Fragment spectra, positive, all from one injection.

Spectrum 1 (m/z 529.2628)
Abundant:
70.0655 [C4H8N+],155.0818 [C7H11N2O2+],373.1725 [C15H25N4O7+ (C7H12N2O2 lost)]
Less abundant:
72.0812 [C4H10N+],86.0966 [C5H12N+],127.0867 [C6H11N2O+],129.1025 [C6H13N2O+],159.0766 [C6H11N2O3+],187.0716 [C7H11N2O4+],187.1080 [C8H15N2O3+],201.0872 [C8H13N2O4+],256.1297 [C11H18N3O4+],284.1246 [C12H18N3O5+]
Low abundance:
102.0550,219.0982,244.1297 [C10H18N3O4+],276.1194 [C10H18N3O6+],355.1619
Annotation: C22H37N6O9+; most likely C22H36N6O9 as [M+H]+. No structure assigned. RT 1.2 min.

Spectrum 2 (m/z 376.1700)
Abundant:
70.0656 [C4H8N+],86.0966 [C5H12N+],116.0708 [C5H10NO2+],132.1021 [C6H14NO2+]
Less abundant:
56.0501 [C3H6N+],84.0446 [C4H6NO+],102.0551 [C4H8NO2+],167.0818 [C8H11N2O2+],181.0610 [C8H9N2O3+ (C7H17NO5 lost)],185.0923 [C8H13N2O3+ (C7H13NO5 lost)],199.0715 [C8H11N2O4+ (C7H15NO4 lost)],201.1236 [C9H17N2O3+ (C6H9NO5 lost)],217.0824 [C8H13N2O5+ (C7H13NO3 lost)],227.0666 [C9H11N2O5+ (C6H15NO3 lost)],233.0961,233.1292 [C13H17N2O2+ (C2H9NO6 lost)],245.0763 [C9H13N2O6+ (C6H13NO2 lost)],312.1930
Annotation: C15H26N3O8+; most likely C15H25N3O8 as [M+H]+. No structure assigned. A better scan would help confirm this. RT 1.3 min.
Chance of each structure for C15H25N3O8 [M+H]+: Glu-Asp-Ile, CCC(C)C(NC(=O)C(CC(=O)O)NC(=O)C(N)CCC(=O)O)C(=O)O 20% | Glu-Asp-Leu, CC(C)CC(NC(=O)C(CC(=O)O)NC(=O)C(N)CCC(=O)O)C(=O)O 6% | other 74%

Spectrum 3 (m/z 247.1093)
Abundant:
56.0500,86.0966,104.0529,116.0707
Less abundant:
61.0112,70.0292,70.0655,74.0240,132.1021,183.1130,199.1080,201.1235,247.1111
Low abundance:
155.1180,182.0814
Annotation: Small ions: 132.1021 C6H14NO2+, 116.0707 C5H10NO2+, 74.0240 C2H4NO2+, 70.0655 C4H8N+, 70.0292 C3H4NO+, 56.0500 C3H6N+. Formula: undetermined. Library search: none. RT 1.3 min.

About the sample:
Sample origin: Bacteroides thetaiotaomicron
MS platform: Q Exactive
Study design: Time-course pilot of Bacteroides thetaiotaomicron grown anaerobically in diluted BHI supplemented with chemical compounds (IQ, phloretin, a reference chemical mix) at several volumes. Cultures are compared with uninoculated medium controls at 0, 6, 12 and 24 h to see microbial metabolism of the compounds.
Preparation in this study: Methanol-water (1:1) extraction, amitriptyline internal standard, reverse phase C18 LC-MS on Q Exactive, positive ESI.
Sample metadata: time: 0 h; material: culture supernatant; treatment: none (BHI only); method: C18 reverse phase, positive ESI, Q Exactive; strain: VPI-5482; extract: methanol-water (1:1); dose: 50 uL; setting: anaerobic; medium: diluted BHI
Project: Bacteroides thetaiotaomicron
